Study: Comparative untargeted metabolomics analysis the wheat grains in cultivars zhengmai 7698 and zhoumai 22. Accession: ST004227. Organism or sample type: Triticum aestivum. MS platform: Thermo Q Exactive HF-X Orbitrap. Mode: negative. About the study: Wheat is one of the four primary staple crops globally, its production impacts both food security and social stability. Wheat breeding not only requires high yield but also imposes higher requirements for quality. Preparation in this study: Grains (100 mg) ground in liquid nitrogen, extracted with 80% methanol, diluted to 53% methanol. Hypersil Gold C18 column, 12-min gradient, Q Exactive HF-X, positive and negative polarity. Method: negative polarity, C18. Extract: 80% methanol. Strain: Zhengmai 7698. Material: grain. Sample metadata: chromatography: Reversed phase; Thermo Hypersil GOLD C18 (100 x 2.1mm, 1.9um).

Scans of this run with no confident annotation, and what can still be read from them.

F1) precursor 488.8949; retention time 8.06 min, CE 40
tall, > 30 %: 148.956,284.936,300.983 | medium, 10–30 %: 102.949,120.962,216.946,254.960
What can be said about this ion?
Reads as inorganic or metal-containing ion. Confidence 0.65. The spectrum may be mixed.

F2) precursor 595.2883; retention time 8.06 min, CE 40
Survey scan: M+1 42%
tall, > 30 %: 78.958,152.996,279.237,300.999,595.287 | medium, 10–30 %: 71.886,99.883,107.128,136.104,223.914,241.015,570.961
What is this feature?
The ion is C27H48O12P-. This scan alone may not settle the call.

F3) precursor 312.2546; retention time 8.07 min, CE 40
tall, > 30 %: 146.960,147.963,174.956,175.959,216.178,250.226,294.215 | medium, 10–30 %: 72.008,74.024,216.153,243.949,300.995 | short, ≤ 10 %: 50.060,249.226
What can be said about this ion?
Unassigned. The spectrum may be mixed.
